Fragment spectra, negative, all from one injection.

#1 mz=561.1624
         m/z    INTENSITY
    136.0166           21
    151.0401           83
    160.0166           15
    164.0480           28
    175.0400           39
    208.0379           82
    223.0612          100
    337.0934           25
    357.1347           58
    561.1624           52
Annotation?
Ion formula probably C27H29O13-. Confidence 0.76. CE 27.5.
Annotated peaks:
136.0166 = C7H4O3-•
151.0401 = C8H7O3-
164.0480 = C9H8O3-•
175.0400 = C10H7O3-
208.0379 = C10H8O5-•
223.0612 = C11H11O5-
337.0934 = C16H17O8-
357.1347 = C20H21O6-
561.1624 = precursor

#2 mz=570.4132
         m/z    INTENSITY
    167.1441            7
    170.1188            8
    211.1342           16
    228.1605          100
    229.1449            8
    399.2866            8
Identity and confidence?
By mass alone: 170.1188 C9H16NO2-, 167.1441 C11H19O-. Formula candidates: C30H56N3O7- 0.12. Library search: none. CE 27.5.

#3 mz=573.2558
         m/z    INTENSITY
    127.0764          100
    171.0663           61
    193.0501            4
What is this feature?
Ion formula probably C27H41O13-. Confidence 0.51. CE 27.5.
Annotated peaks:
127.0764 = C7H11O2-
171.0663 = C8H11O4-

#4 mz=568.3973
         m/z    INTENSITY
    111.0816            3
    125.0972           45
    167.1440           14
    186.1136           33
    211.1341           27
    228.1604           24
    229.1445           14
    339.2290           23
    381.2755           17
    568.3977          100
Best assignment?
By mass alone: 125.0972 C8H13O-, 111.0816 C7H11O-. Formula candidates: C30H54N3O7- 0.25. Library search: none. CE 27.5.

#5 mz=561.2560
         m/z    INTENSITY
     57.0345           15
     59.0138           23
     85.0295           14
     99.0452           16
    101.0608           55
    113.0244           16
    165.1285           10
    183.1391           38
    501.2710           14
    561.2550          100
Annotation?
Ion formula probably C26H41O13-. Confidence 0.82. CE 27.5.
Annotated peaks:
57.0345 = C3H5O-
59.0138 = C2H3O2-
85.0295 = C4H5O2-
99.0452 = C5H7O2-
101.0608 = C5H9O2-
113.0244 = C5H5O3-
165.1285 = C11H17O-
183.1391 = C11H19O2-
561.2550 = precursor

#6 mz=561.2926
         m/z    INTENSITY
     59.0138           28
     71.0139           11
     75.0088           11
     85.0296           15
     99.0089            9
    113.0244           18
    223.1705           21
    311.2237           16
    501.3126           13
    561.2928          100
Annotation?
Ion formula probably C27H45O12-. Confidence 0.73. CE 27.5.
Annotated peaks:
59.0138 = C2H3O2-
71.0139 = C3H3O2-
75.0088 = C2H3O3-
85.0296 = C4H5O2-
99.0089 = C4H3O3-
113.0244 = C5H5O3-
223.1705 = C14H23O2-
311.2237 = C18H31O4-
561.2928 = precursor

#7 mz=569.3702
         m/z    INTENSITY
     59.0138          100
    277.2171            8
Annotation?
Ion formula probably C31H53O9-. Confidence 0.73. CE 27.5.
Annotated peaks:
59.0138 = C2H3O2-
277.2171 = C18H29O2-

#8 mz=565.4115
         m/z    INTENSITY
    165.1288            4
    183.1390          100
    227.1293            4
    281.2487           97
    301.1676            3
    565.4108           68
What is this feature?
Ion formula probably C33H57O7-. CE 27.5.
Annotated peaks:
183.1390 = C11H19O2-
281.2487 = C18H33O2-
565.4108 = precursor

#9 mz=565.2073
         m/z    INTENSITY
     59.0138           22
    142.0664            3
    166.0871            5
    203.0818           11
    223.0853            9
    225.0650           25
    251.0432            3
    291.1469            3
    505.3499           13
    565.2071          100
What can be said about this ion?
By mass alone: 142.0664 C10H8N-, 59.0138 C2H3O2-. Formula: undetermined. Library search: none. CE 27.5.

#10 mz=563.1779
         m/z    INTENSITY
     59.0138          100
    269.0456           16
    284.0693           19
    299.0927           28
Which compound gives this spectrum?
Ion formula probably C27H31O13-. Confidence 0.89. CE 27.5.
Annotated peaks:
59.0138 = C2H3O2-
269.0456 = C15H9O5-
284.0693 = C16H12O5-•
299.0927 = C17H15O5-

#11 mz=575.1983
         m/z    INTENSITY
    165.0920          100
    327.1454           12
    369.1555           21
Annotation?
Likely formula C25H36O15 ([M-H]-, ion C25H35O15-). Confidence 0.72. CE 27.5.
Annotated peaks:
165.0920 = C10H13O2-
327.1454 = C16H23O7-
369.1555 = C18H25O8-

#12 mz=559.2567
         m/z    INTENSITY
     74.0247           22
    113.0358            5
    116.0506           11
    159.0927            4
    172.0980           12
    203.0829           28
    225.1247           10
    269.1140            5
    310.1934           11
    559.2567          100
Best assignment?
By mass alone: 172.0980 C8H14NO3-, 159.0927 C10H11N2-, 116.0506 C8H6N-, 113.0358 C4H5N2O2-, 74.0247 C2H4NO2-. Possible markers: 74.0247 (glycinate). Formula: undetermined. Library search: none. CE 27.5.

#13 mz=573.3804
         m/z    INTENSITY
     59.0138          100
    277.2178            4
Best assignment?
Ion formula probably C34H53O7-. Confidence 0.51. CE 27.5.
Annotated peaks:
59.0138 = C2H3O2-

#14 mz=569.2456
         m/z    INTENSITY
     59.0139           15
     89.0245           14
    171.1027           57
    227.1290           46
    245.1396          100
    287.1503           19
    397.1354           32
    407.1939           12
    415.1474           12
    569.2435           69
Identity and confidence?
Ion formula probably C24H41O15-. Confidence 0.63. CE 27.5.
Annotated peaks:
59.0139 = C2H3O2-
89.0245 = C3H5O3-
171.1027 = C9H15O3-
227.1290 = C12H19O4-
245.1396 = C12H21O5-
287.1503 = C14H23O6-
397.1354 = C15H25O12-
407.1939 = C18H31O10-
415.1474 = C15H27O13-
569.2435 = precursor

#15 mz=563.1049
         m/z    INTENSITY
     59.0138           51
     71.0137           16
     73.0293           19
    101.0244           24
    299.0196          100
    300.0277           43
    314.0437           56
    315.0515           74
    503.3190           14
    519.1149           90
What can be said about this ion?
[M-H]- of C25H24O15; probably Isorhamnetin 3-(6''-malonylglucoside), COc1cc(-c2oc3cc(O)cc(O)c3c(=O)c2OC2OC(COC(=O)CC(=O)O)C(O)C(O)C2O)ccc1O or a near isomer. Class: Flavonoids. Confidence 0.87. CE 27.5.
Candidates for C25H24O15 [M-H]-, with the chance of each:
Isorhamnetin 3-(6''-malonylglucoside), COc1cc(-c2oc3cc(O)cc(O)c3c(=O)c2OC2OC(COC(=O)CC(=O)O)C(O)C(O)C2O)ccc1O 30%
not listed 70%
Annotated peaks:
59.0138 = C2H3O2-
71.0137 = C3H3O2-
73.0293 = C3H5O2-
101.0244 = C4H5O3-
300.0277 = C15H8O7-•
314.0437 = C16H10O7-•
315.0515 = C16H11O7-
519.1149 = C24H23O13- loss of CO2

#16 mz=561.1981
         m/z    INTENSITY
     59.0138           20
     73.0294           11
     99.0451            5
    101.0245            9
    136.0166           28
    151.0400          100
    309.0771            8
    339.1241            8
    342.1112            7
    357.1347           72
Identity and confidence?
Likely formula C28H34O12 ([M-H]-, ion C28H33O12-). Class: Lignan glycosides. Confidence 0.97. CE 27.5.
Candidates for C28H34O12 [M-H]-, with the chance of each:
COc1cc(C2OCC3C(c4ccc(OC5OC(COC(C)=O)C(O)C(O)C5O)c(OC)c4)OCC23)ccc1O (in silico) 7%
COc1cc(C2OCC3C(c4ccc(OC5OC(CO)C(O)C(O)C5OC(C)=O)c(OC)c4)OCC23)ccc1O (in silico) 3%
not listed 90%
Annotated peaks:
59.0138 = C2H3O2-
73.0294 = C3H5O2-
99.0451 = C5H7O2-
101.0245 = C4H5O3-
136.0166 = C7H4O3-•
151.0400 = C8H7O3-
309.0771 = C18H13O5-
339.1241 = C20H19O5-
357.1347 = C20H21O6-

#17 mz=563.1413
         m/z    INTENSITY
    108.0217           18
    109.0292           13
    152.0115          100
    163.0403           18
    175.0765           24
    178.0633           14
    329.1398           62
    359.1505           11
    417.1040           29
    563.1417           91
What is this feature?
Formula candidates: C26H27O14- 0.88; C27H31O9S2- 0.08. If right, neutral C26H28O14, [M-H]-. If C26H27O14-: fragments: 417.1040 C17H21O12-, 359.1505 C20H23O6-, 329.1398 C19H21O5-, 175.0765 C11H11O2-, 163.0403 C9H7O3-, 109.0292 C6H5O2-. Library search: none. CE 27.5.

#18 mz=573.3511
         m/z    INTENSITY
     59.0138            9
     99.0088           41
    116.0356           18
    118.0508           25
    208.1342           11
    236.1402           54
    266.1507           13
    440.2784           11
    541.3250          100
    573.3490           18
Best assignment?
Mass differences fit CH4O to 541.3250. By mass alone: 118.0508 C4H8NO3-, 116.0356 C4H6NO3-, 99.0088 C4H3O3-, 59.0138 C2H3O2-. Formula: undetermined. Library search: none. CE 27.5.

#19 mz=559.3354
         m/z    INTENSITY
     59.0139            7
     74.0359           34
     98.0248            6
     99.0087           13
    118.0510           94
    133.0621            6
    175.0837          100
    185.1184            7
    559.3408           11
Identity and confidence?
By mass alone: 118.0510 C4H8NO3-, 99.0087 C4H3O3-, 98.0248 C4H4NO2-, 59.0139 C2H3O2-. Formula candidates: C26H47N4O9- 0.35. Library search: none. CE 27.5.

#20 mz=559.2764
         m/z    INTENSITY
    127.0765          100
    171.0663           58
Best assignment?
Formula candidates: C27H43O12- 0.89. If C27H43O12-: peaks explained: 171.0663 C8H11O4-, 127.0765 C7H11O2-. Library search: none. CE 27.5.

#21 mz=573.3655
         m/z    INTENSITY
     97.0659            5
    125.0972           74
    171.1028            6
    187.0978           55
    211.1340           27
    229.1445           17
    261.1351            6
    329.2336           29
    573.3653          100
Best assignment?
Formula candidates: C30H53O10- 0.55; C31H49N4O6- 0.20. If C30H53O10-: peaks explained: 329.2336 C18H33O5-, 261.1351 C12H21O6-, 229.1445 C12H21O4-, 211.1340 C12H19O3-, 187.0978 C9H15O4-, 171.1028 C9H15O3-, 125.0972 C8H13O-, 97.0659 C6H9O-. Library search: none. CE 27.5.

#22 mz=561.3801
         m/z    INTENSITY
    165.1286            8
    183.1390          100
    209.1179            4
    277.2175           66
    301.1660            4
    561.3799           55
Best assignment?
Ion formula probably C33H53O7-. CE 27.5.
Annotated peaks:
165.1286 = C11H17O-
183.1390 = C11H19O2-
277.2175 = C18H29O2-
561.3799 = precursor

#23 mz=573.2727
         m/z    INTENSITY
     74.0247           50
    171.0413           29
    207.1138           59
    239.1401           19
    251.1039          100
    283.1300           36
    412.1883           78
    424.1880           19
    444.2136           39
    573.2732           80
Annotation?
By mass alone: 171.0413 C6H7N2O4-, 74.0247 C2H4NO2-. Possible markers: 74.0247 (glycinate). Formula: undetermined. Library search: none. CE 27.5.

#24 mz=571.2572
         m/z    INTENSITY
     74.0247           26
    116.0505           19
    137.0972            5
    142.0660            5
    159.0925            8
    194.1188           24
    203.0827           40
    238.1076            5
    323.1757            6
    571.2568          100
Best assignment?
By mass alone: 159.0925 C10H11N2-, 142.0660 C10H8N-, 137.0972 C9H13O-, 116.0505 C8H6N-, 74.0247 C2H4NO2-. Possible markers: 74.0247 (glycinate). Formula: undetermined. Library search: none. CE 27.5.

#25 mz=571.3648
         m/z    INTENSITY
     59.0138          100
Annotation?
Ion formula probably C34H51O7-. Confidence 0.89. CE 27.5.
Candidates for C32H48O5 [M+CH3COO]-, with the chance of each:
AKBA, CC(=O)OC1CCC2(C)C(CCC3(C)C2C(=O)C=C2C4C(C)C(C)CCC4(C)CCC23C)C1(C)C(=O)O 29%
not listed 71%
Annotated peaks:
59.0138 = C2H3O2-

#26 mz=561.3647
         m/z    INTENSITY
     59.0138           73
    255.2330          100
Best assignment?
Likely formula C27H50O8 ([M+CH3COO]-, ion C29H53O10-). Confidence 0.71. CE 27.5.
Annotated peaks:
59.0138 = C2H3O2-
255.2330 = C16H31O2-

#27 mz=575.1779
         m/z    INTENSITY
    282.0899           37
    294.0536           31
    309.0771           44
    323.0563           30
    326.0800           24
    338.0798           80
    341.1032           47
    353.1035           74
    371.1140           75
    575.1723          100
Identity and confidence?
Formula candidates: C29H27N4O9- 0.15. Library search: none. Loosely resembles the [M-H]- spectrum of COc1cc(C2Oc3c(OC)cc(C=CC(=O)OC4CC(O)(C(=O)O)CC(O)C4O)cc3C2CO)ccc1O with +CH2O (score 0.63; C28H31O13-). CE 27.5.

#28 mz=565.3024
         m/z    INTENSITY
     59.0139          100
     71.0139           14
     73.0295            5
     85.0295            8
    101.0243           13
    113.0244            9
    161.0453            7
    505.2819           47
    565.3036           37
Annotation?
Mass differences fit C2H4O2 to 505.2819. Formula candidates: C30H45O10- 0.85. If C30H45O10-: main product ions: 505.2819 C28H41O8-, 161.0453 C6H9O5-, 113.0244 C5H5O3-, 101.0243 C4H5O3-, 85.0295 C4H5O2-, 73.0295 C3H5O2-, 71.0139 C3H3O2-, 59.0139 C2H3O2-. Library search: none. CE 27.5.

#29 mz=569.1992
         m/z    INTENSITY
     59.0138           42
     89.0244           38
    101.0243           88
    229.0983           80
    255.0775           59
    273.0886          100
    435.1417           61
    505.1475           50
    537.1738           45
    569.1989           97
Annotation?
Ion formula probably C25H33N2O13-. Confidence 0.75. CE 27.5.
Annotated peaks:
59.0138 = C2H3O2-
89.0244 = C3H5O3-
101.0243 = C4H5O3-
229.0983 = C13H13N2O2-
255.0775 = C14H11N2O3-
273.0886 = C14H13N2O4-
435.1417 = C20H23N2O9-
505.1475 = C23H25N2O11- loss of C2H8O2
537.1738 = C24H29N2O12- loss of CH4O
569.1989 = precursor

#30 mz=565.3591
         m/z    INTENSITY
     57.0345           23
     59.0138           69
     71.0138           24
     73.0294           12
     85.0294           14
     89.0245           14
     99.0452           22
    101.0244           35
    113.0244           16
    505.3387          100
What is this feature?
Mass differences fit C2H4O2 to 505.3387. Formula candidates: C28H53O11- 0.89. If C28H53O11-: fragments: 505.3387 C26H49O9-, 113.0244 C5H5O3-, 101.0244 C4H5O3-, 99.0452 C5H7O2-, 89.0245 C3H5O3-, 85.0294 C4H5O2-, 73.0294 C3H5O2-, 71.0138 C3H3O2-, 59.0138 C2H3O2-, 57.0345 C3H5O-. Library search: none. CE 27.5.

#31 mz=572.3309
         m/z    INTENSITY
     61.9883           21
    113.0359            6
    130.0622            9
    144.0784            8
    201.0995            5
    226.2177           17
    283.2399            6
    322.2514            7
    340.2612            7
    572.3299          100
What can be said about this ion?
By mass alone: 144.0784 C5H10N3O2-, 113.0359 C4H5N2O2-. Formula: undetermined. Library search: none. CE 27.5.

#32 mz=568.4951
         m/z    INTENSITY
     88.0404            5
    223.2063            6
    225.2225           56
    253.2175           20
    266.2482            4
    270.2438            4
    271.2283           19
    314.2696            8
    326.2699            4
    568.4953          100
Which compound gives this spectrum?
Tentatively the lipid Cer 34:1;O4 (C34H67NO5, [M-H]-). Confidence 0.63. CE 27.5.
Annotated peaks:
88.0404 = C3H6NO2-
223.2063 = C15H27O-
225.2225 = C15H29O-
253.2175 = C16H29O2-
270.2438 = C16H32NO2-
271.2283 = C16H31O3-
314.2696 = C18H36NO3-
326.2699 = C19H36NO3-
568.4953 = precursor

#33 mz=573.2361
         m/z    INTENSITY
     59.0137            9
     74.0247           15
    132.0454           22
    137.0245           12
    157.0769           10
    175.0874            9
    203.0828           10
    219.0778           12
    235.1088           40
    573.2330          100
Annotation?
By mass alone: 157.0769 C10H9N2-, 74.0247 C2H4NO2-, 59.0137 C2H3O2-. Possible markers: 74.0247 (glycinate). Formula candidates: C32H29N8O3- 0.09. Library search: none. CE 27.5.

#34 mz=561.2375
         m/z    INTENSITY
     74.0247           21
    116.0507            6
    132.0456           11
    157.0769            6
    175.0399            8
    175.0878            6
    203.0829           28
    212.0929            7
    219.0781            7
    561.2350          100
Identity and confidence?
By mass alone: 157.0769 C10H9N2-, 116.0507 C8H6N-, 74.0247 C2H4NO2-. Possible markers: 74.0247 (glycinate). Formula candidates: C35H33N2O5- 0.14. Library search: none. CE 27.5.

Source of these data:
Study organism: Astragalus membranaceus
Mass spectrometer: Q Exactive
Data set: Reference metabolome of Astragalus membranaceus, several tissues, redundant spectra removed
